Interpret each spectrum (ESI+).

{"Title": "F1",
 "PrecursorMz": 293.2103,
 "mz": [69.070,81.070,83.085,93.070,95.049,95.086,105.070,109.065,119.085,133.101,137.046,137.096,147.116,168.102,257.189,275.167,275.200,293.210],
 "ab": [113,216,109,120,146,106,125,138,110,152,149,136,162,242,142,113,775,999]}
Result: Losses from the precursor: H2O to 275.200, 2 H2O to 257.189. By mass alone: 147.116 C11H15+, 137.096 C9H13O+, 137.046 C5H5N4O+, 133.101 C10H13+, 109.065 C7H9O+, 105.070 C8H9+, 95.049 C6H7O+, 81.070 C6H9+. Retention time: 11.1 min.

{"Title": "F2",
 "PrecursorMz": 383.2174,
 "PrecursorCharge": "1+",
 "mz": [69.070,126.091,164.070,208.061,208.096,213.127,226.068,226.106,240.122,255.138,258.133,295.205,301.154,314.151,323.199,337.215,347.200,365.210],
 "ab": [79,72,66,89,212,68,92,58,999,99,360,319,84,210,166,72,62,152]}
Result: By mass alone: 126.091 C7H12NO+, 69.070 C5H9+. Retention time: 11.0 min.

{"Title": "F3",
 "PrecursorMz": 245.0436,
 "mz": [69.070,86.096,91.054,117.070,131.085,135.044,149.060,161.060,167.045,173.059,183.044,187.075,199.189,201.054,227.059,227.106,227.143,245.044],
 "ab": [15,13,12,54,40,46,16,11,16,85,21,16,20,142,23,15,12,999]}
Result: Losses from the precursor: CO2 to 201.054. Main product ions: 201.054 C12H9O3+, 183.044 C12H7O2+, 173.059 C11H9O2+, 161.060 C10H9O2+. Likely formula C13H8O5 ([M+H]+, ion C13H9O5+). Retention time: 11.1 min.

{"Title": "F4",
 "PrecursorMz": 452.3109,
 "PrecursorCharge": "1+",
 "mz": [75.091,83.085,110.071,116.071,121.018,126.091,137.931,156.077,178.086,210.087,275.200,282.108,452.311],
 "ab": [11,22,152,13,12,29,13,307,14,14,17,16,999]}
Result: Assigned ions: 156.077 C6H10N3O2+, 126.091 C7H12NO+, 110.071 C5H8N3+, 83.085 C6H11+. Likely formula C24H41N3O5 ([M+H]+, ion C24H42N3O5+). Likely class: Carboxylic acids and derivatives. Retention time: 11.2 min.
Candidates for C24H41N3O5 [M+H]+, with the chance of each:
  O=C(O)CCCCCCCCCCCCCCCCC(=O)NC(Cc1cnc[nH]1)C(=O)O (in silico) (0.09)
  O=C(CCCCCCCC1OC1CCCCCCCCO)NC(Cc1cnc[nH]1)C(=O)O (in silico) (0.07)
  something else (0.84)

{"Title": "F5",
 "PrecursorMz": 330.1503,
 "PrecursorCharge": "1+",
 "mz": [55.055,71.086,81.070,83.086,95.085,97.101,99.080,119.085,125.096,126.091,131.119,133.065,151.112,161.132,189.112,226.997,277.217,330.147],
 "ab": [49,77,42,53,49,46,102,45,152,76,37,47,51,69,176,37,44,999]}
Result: By mass alone: 161.132 C12H17+, 151.112 C10H15O+, 126.091 C7H12NO+, 125.096 C8H13O+, 99.080 C6H11O+, 95.085 C7H11+, 83.086 C6H11+, 71.086 C5H11+. Retention time: 11.2 min.

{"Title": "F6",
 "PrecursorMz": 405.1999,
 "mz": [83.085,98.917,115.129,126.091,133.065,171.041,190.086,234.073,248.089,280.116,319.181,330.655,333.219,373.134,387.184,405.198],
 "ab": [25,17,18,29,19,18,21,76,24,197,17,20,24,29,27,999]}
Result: By mass alone: 126.091 C7H12NO+, 83.085 C6H11+. Retention time: 11.1 min.

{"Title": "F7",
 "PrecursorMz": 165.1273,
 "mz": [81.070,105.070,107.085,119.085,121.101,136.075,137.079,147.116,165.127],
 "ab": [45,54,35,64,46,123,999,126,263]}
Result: Losses from the precursor: H2O to 147.116. Main product ions: 147.116 C11H15+, 119.085 C9H11+, 105.070 C8H9+. Composition C11H17O+; not identified further. Some main peaks are unassigned, so the spectrum may be mixed. Retention time: 11.1 min.

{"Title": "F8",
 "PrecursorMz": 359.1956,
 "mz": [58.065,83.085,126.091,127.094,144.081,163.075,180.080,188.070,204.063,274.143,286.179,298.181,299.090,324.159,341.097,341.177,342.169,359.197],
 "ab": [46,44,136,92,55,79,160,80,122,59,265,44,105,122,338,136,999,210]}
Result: Losses from the precursor: NH3 to 342.169, H2O + NH3 to 324.159. Main product ions: 342.169 C20H24NO4+, 324.159 C20H22NO3+, 286.179 C18H24NO2+, 188.070 C11H10NO2+, 180.080 C13H10N+, 126.091 C7H12NO+. Likely formula C20H26N2O4 ([M+H]+, ion C20H27N2O4+). Retention time: 11.1 min.

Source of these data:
Organism or sample type: Homo sapiens
Method: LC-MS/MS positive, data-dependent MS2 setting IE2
Treatment: vegan diet
Material: stool
Extract: wet
Title: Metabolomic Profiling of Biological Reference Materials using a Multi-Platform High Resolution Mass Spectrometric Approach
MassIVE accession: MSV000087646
